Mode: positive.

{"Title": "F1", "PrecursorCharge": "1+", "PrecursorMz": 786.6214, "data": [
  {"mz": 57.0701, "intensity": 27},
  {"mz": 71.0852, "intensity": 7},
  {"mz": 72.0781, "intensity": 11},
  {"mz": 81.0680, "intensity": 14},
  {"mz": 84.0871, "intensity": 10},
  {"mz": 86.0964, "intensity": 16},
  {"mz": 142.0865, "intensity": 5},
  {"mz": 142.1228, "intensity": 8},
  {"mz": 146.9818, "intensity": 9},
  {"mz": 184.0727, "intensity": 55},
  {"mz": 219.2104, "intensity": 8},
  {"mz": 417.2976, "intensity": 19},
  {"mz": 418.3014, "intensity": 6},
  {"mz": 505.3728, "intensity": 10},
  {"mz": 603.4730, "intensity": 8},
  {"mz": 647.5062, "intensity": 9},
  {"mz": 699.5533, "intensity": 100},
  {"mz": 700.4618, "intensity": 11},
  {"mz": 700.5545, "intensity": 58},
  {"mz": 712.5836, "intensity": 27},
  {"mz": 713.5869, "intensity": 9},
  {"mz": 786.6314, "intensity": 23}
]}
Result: Fragments with one fitting formula: 142.1228 C8H16NO+, 142.0865 C7H12NO2+, 86.0964 C5H12N+, 71.0852 C5H11+, 57.0701 C4H9+. No formula scored well. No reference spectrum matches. It comes off at 13.2 min.

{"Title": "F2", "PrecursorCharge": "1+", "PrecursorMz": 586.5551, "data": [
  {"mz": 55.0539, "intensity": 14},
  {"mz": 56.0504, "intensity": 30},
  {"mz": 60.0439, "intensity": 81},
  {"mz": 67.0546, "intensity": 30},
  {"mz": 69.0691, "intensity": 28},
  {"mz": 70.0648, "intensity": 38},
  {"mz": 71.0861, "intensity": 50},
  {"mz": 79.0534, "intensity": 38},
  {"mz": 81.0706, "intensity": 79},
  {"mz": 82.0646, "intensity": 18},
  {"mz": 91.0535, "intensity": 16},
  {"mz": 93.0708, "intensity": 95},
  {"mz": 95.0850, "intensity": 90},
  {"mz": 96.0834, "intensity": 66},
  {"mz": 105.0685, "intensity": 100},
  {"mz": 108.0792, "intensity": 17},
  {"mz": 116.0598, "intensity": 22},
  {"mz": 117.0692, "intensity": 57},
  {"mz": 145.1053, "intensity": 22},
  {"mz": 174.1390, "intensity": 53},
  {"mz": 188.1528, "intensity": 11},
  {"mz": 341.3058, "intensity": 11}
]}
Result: Best ion formula, uncertain: C39H72NO2+. This scan alone may not settle the call. (p = 0.84). It comes off at 13.2 min.
Annotated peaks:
  55.0539: C4H7+
  67.0546: C5H7+
  69.0691: C5H9+
  71.0861: C5H11+
  79.0534: C6H7+
  81.0706: C6H9+
  91.0535: C7H7+
  93.0708: C7H9+
  95.0850: C7H11+
  117.0692: C9H9+
  341.3058: C24H39N+•

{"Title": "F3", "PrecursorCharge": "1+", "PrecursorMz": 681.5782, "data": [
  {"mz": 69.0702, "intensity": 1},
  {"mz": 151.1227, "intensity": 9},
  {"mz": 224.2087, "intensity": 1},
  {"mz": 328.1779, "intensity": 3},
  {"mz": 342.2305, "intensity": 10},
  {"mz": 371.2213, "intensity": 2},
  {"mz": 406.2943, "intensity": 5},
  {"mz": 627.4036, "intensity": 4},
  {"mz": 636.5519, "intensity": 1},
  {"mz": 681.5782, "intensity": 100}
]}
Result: Fragments with one fitting formula: 151.1227 C9H15N2+, 69.0702 C5H9+. No formula scored well. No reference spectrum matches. It comes off at 13.2 min.

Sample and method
Sample origin: Tunicata
Acquired on: 6545 Q-TOF LC/MS
Preparation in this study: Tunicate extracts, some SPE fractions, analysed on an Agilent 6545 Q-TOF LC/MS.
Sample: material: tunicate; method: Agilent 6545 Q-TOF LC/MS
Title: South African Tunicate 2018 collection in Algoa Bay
